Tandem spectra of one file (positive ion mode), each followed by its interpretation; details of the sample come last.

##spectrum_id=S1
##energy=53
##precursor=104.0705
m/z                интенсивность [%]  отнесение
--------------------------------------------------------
58.066             59                 C3H8N+ (CH2O2 lost)
59.073             8
60.081             100                C3H10N+ (CO2 lost)
94.048             3
Assignment: Likely formula C4H9NO2 ([M+H]+, ion C4H10NO2+). The spectrum may be mixed. Observed at 29.1 min.

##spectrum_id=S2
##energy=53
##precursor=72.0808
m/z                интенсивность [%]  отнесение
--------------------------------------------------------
52.072             8
55.055             61                 C4H7+ (NH3 lost)
56.050             10                 C3H6N+ (CH4 lost)
57.058             34
58.240             9
72.081             100                C4H10N+ precursor
Assignment: Likely formula C4H9N ([M+H]+, ion C4H10N+). Observed at 29.1 min.

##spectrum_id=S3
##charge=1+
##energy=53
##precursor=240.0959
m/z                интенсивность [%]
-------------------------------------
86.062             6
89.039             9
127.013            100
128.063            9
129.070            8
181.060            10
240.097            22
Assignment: Ion formula C13H17ClNO+; adduct and structure open. The selected precursor is its M+2 isotope peak. Observed at 29.1 min.

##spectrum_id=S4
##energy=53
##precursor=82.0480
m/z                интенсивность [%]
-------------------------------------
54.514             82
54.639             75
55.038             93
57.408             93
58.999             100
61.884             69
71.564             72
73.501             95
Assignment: Ion formula C4H5N2+; adduct and structure open. The selected precursor is its M+1 isotope peak. Observed at 29.1 min.

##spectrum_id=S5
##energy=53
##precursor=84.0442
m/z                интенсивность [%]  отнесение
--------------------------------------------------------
56.050             29                 C3H6N+ (CO lost)
62.011             10
74.096             11
84.045             100                C4H6NO+ precursor
Assignment: Likely formula C4H5NO ([M+H]+, ion C4H6NO+). The spectrum may be mixed. Observed at 29.1 min.

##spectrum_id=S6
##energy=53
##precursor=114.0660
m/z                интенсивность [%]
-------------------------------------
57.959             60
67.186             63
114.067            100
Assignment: Best ion formula, uncertain: C4H8N3O+. This scan alone may not settle the call. The spectrum may be mixed. Observed at 29.1 min.

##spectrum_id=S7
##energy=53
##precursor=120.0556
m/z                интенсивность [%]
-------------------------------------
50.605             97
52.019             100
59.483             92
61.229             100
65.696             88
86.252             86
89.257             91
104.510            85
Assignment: Best ion formula, uncertain: C6H6N3+. This scan alone may not settle the call. Much of the strong signal is not assigned to this ion. Observed at 29.1 min.

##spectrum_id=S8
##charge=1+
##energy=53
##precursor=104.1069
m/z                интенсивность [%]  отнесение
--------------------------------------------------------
58.066             23                 C3H8N+ (C2H6O lost)
59.073             2
60.081             37                 C3H10N+ (C2H4O lost)
86.028             1
104.107            100                C5H14NO+ precursor
Assignment: [M]+ of C5H14NO; best candidate, uncertain: Choline, C[N+](C)(C)CCO. Class: Organonitrogen compounds. Observed at 29.2 min.
Possible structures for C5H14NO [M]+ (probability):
Choline, C[N+](C)(C)CCO: 67%
something else: 33%

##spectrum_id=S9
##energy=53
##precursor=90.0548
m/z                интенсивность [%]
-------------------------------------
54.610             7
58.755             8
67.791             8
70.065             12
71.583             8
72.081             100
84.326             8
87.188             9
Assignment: Ion formula C3H8NO2+; adduct and structure open. Much of the strong signal is not assigned to this ion. Observed at 29.2 min.

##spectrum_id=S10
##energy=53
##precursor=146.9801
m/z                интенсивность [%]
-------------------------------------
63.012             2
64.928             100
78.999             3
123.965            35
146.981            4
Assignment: Reads as inorganic or metal-containing ion. Observed at 29.2 min.

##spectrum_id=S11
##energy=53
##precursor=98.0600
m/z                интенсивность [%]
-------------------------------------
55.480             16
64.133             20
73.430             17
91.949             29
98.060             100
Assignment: Ion formula C5H8NO+; adduct and structure open. This scan alone may not settle the call. Observed at 29.2 min.

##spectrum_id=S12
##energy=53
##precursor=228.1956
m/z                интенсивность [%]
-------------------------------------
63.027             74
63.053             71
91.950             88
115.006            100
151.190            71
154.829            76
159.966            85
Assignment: Best ion formula, uncertain: C13H26NO2+. Much of the strong signal is not assigned to this ion. Observed at 29.2 min.

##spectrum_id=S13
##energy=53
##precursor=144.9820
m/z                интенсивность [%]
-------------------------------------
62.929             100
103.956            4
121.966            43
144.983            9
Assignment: Reads as inorganic or metal-containing ion. Observed at 29.2 min.

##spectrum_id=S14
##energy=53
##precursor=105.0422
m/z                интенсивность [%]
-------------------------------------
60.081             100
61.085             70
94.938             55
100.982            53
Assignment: Ion formula C4H6N2Na+; adduct and structure open. This ion alone may not settle the call. Much of the strong signal is not assigned to this ion. Observed at 29.2 min.

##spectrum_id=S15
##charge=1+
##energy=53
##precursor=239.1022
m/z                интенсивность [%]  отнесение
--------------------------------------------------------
90.042             21
125.016            100
126.019            96                 C5H4NO3+
239.100            23
Assignment: Likely formula C11H14N2O4 ([M+H]+, ion C11H15N2O4+). This scan alone may not settle the call. Observed at 29.2 min.

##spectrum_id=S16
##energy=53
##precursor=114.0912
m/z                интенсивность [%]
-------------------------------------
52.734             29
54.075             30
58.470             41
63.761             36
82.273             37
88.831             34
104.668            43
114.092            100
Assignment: Best ion formula, uncertain: C6H12NO+. This scan alone may not settle the call. Much of the strong signal is not assigned to this ion. Observed at 29.2 min.

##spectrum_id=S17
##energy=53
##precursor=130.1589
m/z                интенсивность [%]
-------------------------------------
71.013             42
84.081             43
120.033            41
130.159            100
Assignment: Best ion formula, uncertain: C8H20N+. Much of the strong signal is not assigned to this ion. The spectrum may be mixed. Observed at 29.2 min.

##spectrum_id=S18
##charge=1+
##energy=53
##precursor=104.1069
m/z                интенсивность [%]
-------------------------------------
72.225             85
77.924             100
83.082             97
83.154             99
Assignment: Ion formula C5H14NO+; adduct and structure open. This scan alone may not settle the call. Much of the strong signal is not assigned to this ion. Observed at 29.2 min.

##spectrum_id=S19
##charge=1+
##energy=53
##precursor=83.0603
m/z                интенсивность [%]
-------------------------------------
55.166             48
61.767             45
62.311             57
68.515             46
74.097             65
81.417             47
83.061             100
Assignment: Ion formula C4H7N2+; adduct and structure open. This scan alone may not settle the call. Much of the strong signal is not assigned to this ion. Observed at 29.3 min.

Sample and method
Source: Rattus norvegicus
Acquired on: Thermo Q Exactive Orbitrap
Study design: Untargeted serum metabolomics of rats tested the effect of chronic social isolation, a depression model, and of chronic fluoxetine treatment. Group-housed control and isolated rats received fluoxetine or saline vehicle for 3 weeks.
Dose: 15 mg/kg/day
Treatment: fluoxetine
Material: serum
Health: control (group housed)
Time: 3 weeks treatment
Study: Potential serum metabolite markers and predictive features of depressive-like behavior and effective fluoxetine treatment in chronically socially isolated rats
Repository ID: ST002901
